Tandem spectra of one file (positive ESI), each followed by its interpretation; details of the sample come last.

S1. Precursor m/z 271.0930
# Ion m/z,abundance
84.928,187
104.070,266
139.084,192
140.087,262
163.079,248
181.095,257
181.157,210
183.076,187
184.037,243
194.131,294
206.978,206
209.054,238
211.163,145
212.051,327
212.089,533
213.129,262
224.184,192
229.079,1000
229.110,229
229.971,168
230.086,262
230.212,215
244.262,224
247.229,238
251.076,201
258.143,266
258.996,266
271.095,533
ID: The ion is C11H15N2O6+. This scan alone may not settle the call. Some main peaks are unassigned, so the spectrum may be mixed. RT = 127 s

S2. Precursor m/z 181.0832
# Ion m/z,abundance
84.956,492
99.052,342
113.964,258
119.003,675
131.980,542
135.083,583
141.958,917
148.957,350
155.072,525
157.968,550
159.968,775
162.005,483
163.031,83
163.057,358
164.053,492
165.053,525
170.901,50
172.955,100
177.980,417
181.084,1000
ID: Best ion formula, uncertain: C8H14NaO3+. Another ion of the same compound would help confirm this. Some main peaks are unassigned, so the spectrum may be mixed. RT = 110 s

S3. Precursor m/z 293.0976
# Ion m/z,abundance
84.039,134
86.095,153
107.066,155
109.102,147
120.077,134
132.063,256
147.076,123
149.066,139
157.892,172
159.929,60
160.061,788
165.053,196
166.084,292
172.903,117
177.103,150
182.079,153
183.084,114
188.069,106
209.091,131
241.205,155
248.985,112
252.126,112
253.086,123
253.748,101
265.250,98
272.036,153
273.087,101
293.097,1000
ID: [M+H]+ of C10H16N2O8; best candidate, uncertain: EDTA, O=C(O)CN(CCN(CC(=O)O)CC(=O)O)CC(=O)O. RT = 115 s

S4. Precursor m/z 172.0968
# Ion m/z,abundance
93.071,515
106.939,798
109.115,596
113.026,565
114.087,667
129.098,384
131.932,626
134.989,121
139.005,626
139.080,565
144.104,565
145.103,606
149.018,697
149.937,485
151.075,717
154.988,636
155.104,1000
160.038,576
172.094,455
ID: The ion is C8H14NO3+. Another ion of the same compound would help confirm this. Some main peaks are unassigned, so the spectrum may be mixed. RT = 130 s

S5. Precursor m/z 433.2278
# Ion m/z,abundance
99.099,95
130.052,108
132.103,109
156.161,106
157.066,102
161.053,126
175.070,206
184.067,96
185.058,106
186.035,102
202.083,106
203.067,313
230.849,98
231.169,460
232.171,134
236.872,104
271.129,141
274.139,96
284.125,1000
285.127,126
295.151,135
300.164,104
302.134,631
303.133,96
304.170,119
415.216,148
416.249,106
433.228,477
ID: Losses from the precursor: H2O to 415.216. No confident formula. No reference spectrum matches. RT = 145 s

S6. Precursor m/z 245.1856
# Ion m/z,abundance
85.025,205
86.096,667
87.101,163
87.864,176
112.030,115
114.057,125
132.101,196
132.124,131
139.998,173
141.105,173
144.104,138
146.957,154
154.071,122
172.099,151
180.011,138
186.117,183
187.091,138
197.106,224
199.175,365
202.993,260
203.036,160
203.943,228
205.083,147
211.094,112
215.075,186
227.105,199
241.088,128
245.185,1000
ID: Best ion formula, uncertain: C12H25N2O3+. Some main peaks are unassigned, so the spectrum may be mixed. RT = 125 s

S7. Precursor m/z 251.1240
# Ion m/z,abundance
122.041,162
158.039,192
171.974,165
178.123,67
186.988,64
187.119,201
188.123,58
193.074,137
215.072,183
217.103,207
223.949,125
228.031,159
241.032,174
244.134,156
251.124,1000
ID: Best ion formula, uncertain: C12H20NaO4+. This scan alone may not settle the call. Some main peaks are unassigned, so the spectrum may be mixed. RT = 143 s

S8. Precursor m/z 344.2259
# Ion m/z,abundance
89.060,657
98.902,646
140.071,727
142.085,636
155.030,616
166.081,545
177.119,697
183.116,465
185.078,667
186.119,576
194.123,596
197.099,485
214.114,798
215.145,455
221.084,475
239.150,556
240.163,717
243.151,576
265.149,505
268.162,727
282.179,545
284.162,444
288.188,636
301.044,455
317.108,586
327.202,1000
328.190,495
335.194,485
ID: Best ion formula, uncertain: C14H34NO8+. This scan alone may not settle the call. Some main peaks are unassigned, so the spectrum may be mixed. RT = 138 s

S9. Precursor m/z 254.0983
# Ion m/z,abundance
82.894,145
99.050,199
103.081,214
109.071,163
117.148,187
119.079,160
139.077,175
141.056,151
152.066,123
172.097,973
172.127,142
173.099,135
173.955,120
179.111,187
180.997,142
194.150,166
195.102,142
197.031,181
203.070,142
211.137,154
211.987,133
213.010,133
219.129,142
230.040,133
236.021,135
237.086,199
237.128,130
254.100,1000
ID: Best ion formula, uncertain: C10H17NNaO5+. Another ion of the same compound would help confirm this. RT = 142 s

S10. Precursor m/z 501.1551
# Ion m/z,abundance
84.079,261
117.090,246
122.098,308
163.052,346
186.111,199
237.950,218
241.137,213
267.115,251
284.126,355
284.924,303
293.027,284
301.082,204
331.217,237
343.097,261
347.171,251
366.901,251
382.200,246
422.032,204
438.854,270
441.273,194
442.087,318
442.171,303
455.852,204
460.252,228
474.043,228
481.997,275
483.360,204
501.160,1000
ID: Best ion formula, uncertain: C20H30NaO13+. Another ion of the same compound would help confirm this. Some main peaks are unassigned, so the spectrum may be mixed. RT = 138 s

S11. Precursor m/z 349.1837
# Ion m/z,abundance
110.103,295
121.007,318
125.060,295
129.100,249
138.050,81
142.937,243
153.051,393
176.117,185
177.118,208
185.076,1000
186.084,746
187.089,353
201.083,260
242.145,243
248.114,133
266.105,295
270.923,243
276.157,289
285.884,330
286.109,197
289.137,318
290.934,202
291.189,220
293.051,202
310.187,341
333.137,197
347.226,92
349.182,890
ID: Best ion formula, uncertain: C14H30NaO8+. Another ion of the same compound would help confirm this. Some main peaks are unassigned, so the spectrum may be mixed. RT = 137 s

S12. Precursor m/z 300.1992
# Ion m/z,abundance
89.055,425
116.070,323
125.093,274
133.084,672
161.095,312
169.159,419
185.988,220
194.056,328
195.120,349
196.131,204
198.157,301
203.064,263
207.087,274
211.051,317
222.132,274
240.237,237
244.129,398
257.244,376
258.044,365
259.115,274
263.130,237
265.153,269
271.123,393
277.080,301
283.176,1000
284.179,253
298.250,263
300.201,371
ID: The ion is C12H30NO7+. This scan alone may not settle the call. Some main peaks are unassigned, so the spectrum may be mixed. RT = 132 s

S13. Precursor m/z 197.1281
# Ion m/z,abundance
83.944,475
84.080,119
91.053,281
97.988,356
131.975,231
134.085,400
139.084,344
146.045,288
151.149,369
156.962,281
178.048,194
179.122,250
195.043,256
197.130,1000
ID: Best ion formula, uncertain: C10H17N2O2+. RT = 127 s

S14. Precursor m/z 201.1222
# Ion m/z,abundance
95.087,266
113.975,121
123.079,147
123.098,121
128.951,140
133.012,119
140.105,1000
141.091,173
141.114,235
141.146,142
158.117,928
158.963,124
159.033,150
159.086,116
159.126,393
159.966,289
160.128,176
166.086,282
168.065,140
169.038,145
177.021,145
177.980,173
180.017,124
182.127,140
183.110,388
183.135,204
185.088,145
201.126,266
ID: The ion is C9H17N2O3+. This scan alone may not settle the call. RT = 133 s

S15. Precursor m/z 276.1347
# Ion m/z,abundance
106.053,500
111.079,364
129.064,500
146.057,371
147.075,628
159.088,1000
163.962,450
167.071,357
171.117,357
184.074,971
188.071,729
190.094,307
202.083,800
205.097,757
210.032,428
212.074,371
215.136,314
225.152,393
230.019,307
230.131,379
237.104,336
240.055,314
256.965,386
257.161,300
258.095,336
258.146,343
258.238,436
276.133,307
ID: Low-mass fragments fit 171.117 C13H15+, 147.075 C5H11N2O3+. No confident formula. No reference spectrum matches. RT = 124 s

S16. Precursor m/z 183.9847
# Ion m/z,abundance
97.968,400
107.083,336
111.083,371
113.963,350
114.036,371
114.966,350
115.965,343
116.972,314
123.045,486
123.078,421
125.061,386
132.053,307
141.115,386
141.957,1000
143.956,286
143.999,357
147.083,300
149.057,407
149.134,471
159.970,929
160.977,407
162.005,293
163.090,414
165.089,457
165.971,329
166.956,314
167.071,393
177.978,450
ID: No confident formula. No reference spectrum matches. RT = 127 s

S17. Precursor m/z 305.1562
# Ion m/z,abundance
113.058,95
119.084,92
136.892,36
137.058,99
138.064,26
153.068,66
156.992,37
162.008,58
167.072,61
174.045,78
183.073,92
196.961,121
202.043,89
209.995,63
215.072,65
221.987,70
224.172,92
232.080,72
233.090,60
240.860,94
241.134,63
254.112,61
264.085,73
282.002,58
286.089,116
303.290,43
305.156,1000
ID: The ion is C12H26NaO7+. Another ion of the same compound would help confirm this. RT = 132 s

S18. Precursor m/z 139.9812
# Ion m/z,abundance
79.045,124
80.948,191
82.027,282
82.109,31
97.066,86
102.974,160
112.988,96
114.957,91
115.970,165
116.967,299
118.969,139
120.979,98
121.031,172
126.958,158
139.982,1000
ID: Reads as inorganic or metal-containing ion. This scan alone may not settle the call. (p = 0.78). RT = 119 s

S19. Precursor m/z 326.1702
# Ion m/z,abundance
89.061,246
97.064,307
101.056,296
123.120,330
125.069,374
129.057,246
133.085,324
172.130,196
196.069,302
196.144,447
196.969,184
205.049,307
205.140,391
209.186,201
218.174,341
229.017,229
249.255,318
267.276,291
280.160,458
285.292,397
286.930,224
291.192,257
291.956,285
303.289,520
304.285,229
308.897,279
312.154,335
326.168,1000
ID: Best ion formula, uncertain: C15H24N3O5+. This scan alone may not settle the call. Some main peaks are unassigned, so the spectrum may be mixed. RT = 134 s

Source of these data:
Organism: Homo sapiens
MS platform: maXis
Sample: method: C18 positive ESI, maXis Q-TOF; material: skin swab, Arm; time: week 0; clinical group: healthy; treatment: personal products before study
Study: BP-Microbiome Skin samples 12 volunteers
